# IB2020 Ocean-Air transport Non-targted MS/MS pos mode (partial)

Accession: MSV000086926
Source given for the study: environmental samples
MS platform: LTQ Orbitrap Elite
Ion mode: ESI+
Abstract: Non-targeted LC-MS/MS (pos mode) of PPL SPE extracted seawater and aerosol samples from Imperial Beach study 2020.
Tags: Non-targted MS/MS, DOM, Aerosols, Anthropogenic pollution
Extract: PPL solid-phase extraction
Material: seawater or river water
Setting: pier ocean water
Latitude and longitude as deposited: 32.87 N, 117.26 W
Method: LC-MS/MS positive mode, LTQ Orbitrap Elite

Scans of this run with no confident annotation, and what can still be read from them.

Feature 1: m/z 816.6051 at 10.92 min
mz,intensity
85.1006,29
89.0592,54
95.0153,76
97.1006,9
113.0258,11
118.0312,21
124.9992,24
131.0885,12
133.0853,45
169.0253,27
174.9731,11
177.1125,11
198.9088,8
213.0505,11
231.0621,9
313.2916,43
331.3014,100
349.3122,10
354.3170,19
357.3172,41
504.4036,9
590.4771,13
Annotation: Best ion formula, uncertain: C41H86NO14+. This spectrum alone may not be enough to confirm it.

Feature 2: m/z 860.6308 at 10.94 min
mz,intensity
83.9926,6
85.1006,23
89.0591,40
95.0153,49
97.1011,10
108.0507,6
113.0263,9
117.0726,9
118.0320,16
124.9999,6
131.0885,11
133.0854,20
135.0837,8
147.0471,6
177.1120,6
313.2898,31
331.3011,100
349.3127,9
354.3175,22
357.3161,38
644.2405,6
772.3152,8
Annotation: Best ion formula, uncertain: C43H90NO15+. This spectrum alone may not be enough to confirm it.

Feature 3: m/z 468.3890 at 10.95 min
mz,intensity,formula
57.0695,9,C4H9+
71.0850,19,C5H11+
73.0643,4,C4H9O+
83.0850,2,
85.1006,16,C6H13+
87.0433,3,
89.0591,100,
97.1006,3,
99.1163,3,
107.0696,9,C4H11O3+
111.1164,3,
117.0904,4,
130.0855,6,
133.0853,78,
151.0958,3,
169.1942,2,
177.1114,19,
195.1220,4,C8H19O5+
239.1477,4,C10H23O6+
257.2471,2,
283.1741,8,C12H27O7+
Annotation: Tentatively Hexaethylene glycol monododecyl ether, CCCCCCCCCCCCOCCOCCOCCOCCOCCOCCO or a related isomer (C24H50O7, [M+NH4]+).
Possible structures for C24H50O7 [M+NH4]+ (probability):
Hexaethylene glycol monododecyl ether, CCCCCCCCCCCCOCCOCCOCCOCCOCCOCCO (0.56)
none of these (0.44)

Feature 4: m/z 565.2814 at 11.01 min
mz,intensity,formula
67.9410,1,
83.0850,1,C6H11+
89.0591,1,
95.0849,1,C7H11+
109.1005,1,C8H13+
124.0053,3,
187.0356,1,
306.2088,11,C21H26N2+•
307.2118,12,C16H27N4O2+
324.2187,6,C21H28N2O+•
325.2238,4,
329.2296,1,
489.2578,1,
505.2558,1,C32H33N4O2+
515.2366,2,
529.4059,2,
533.2511,4,C33H33N4O3+
536.2380,1,
537.2764,2,
547.2699,5,C34H35N4O3+
547.4172,1,
565.2786,100,C34H37N4O4+ precursor
Annotation: Best ion formula, uncertain: C34H37N4O4+.

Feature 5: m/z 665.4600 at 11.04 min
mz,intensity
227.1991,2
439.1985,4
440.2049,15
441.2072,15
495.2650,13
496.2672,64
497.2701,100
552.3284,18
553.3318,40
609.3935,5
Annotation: Best ion formula, uncertain: C42H64O4P+. What was isolated is the M+2 isotope of that ion.

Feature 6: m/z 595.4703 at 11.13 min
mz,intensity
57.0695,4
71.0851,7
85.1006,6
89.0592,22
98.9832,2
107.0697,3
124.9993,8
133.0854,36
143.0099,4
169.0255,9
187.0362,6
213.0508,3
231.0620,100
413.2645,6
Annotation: Small ions: 133.0854 C6H13O3+, 89.0592 C4H9O2+, 85.1006 C6H13+, 71.0851 C5H11+. Possible markers: 133.0854 (polyethylene glycol unit), 89.0592 (polyethylene glycol unit). Formula candidates: C32H68O7P+ 0.27.

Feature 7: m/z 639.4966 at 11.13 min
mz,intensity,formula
57.0702,6,C4H9+
71.0851,14,C5H11+
85.1007,11,C6H13+
89.0592,41,
98.9833,6,H4O4P+
107.0699,3,
117.0913,3,
124.9993,26,C2H6O4P+
130.0863,3,
133.0854,34,
143.0106,5,C2H8O5P+
169.0254,31,C4H10O5P+
177.1117,18,
187.0360,10,C4H12O6P+
213.0517,8,C6H14O6P+
231.0622,14,C6H16O7P+
257.0785,5,
275.0880,100,C8H20O8P+
457.2935,9,
Annotation: C34H72O8P+; most likely C34H71O8P as [M+H]+. No structure assigned.
Possible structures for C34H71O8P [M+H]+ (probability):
bis[2-(2-tridecoxyethoxy)ethyl] hydrogen phosphate, CCCCCCCCCCCCCOCCOCCOP(=O)(O)OCCOCCOCCCCCCCCCCCCC (0.30)
CCCCCCCCCCCCCCCCCCCCCCCCCCOCCOCCOCCOCCOP(=O)(O)O (in silico) (0.03)
CCCCCCCCCCCCCOCCOCCOCCOCCOP(=O)(O)OCCCCCCCCCCCCC (in silico) (0.03)
none of these (0.64)

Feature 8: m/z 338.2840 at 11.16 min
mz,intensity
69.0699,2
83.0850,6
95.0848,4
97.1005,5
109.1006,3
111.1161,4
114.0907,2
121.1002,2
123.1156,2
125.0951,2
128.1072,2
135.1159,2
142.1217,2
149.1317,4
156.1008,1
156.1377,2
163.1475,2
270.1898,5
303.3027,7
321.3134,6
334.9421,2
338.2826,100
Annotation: Small ions: 163.1475 C12H19+, 149.1317 C11H17+, 135.1159 C10H15+, 125.0951 C8H13O+, 121.1002 C9H13+, 114.0907 C6H12NO+, 111.1161 C8H15+, 109.1006 C8H13+, 97.1005 C7H13+, 95.0848 C7H11+, 83.0850 C6H11+, 69.0699 C5H9+.

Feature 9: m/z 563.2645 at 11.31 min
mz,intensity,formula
199.1328,3,
200.1352,4,
285.2402,3,
476.2166,8,
503.2417,51,C32H31N4O2+
504.2508,13,
532.2407,5,
535.2679,100,C33H35N4O3+
563.2631,62,C34H35N4O4+ precursor
Annotation: Best ion formula, uncertain: C34H35N4O4+. Class: Tetrapyrroles and derivatives.
Possible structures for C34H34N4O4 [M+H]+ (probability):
C=CC1=C(C)c2cc3[nH]c(cc4nc(cc5[nH]c(cc1n2)c(C)c5CCC(=O)O)C(CCOC=O)=C4C)c(C)c3C=C (0.20)
none of these (0.80)

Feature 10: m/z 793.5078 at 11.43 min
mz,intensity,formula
101.9879,1,
279.0577,4,
313.2366,8,C18H33O4+
315.8317,2,
323.0854,16,
337.2689,2,C19H38NaO3+
367.1110,15,
399.3062,6,C21H44NaO5+
422.8870,1,
443.3326,15,C23H48NaO6+
481.2747,21,C24H42NaO8+
487.3579,19,C25H52NaO7+
531.3831,5,C27H56NaO8+
535.3213,12,C28H48NaO8+
549.3060,3,
567.3167,3,
608.8121,2,
611.3456,2,
658.8419,2,
681.3805,6,C34H58NaO12+
772.8555,1,
793.5007,100,C42H74NaO12+ precursor
Annotation: C42H74NaO12+; most likely C42H74O12 as [M+Na]+. No structure assigned. This scan alone may not settle the call.

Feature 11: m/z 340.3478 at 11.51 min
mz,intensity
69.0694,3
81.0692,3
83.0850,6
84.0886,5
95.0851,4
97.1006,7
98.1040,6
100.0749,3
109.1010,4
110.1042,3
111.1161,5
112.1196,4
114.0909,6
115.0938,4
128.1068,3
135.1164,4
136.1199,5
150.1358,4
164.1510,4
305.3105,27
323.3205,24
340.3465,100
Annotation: Neutral losses: NH3 to 323.3205, H2O + NH3 to 305.3105. Small ions: 135.1164 C10H15+, 128.1068 C7H14NO+, 114.0909 C6H12NO+, 111.1161 C8H15+, 109.1010 C8H13+, 100.0749 C5H10NO+, 97.1006 C7H13+, 95.0851 C7H11+, 83.0850 C6H11+, 81.0692 C6H9+, 69.0694 C5H9+.

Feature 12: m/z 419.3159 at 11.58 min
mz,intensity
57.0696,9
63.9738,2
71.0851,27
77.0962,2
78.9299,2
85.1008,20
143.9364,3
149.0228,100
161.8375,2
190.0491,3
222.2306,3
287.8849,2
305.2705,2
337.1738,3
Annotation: Formula candidates: C26H43O4+ 0.65. Top candidate: [M+H]+ of C26H42O4. If C26H43O4+: peaks explained: 149.0228 C8H5O3+, 85.1008 C6H13+, 71.0851 C5H11+, 57.0696 C4H9+. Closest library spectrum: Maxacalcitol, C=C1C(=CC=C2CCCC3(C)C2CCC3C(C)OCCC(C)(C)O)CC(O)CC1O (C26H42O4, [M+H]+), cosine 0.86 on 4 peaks; too weak to name it.

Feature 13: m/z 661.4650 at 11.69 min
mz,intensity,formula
109.1008,5,C8H13+
155.1059,3,
173.1167,6,C9H17O3+
195.0987,26,C9H16NaO3+
239.2375,2,
279.0579,2,
383.2413,6,C21H35O6+
399.3068,9,C21H44NaO5+
405.2235,51,C21H34NaO6+
406.2274,8,
467.3715,23,C28H51O5+
468.3762,5,
479.2732,22,
480.2760,3,
489.3536,86,
490.3568,17,
661.4640,100,C37H66NaO8+ precursor
Annotation: Best ion formula, uncertain: C37H66NaO8+.

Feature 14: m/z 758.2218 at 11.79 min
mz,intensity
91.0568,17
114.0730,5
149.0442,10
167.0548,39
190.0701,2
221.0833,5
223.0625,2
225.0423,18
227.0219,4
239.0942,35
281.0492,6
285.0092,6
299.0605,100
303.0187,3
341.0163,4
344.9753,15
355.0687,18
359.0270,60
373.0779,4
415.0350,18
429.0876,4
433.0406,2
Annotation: Likely siloxane background ion.

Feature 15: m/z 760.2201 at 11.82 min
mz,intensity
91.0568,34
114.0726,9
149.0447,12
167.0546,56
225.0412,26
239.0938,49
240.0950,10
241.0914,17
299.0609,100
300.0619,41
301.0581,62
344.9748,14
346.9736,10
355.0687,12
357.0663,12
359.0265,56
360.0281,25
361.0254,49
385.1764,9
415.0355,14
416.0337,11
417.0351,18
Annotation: Likely siloxane background ion.
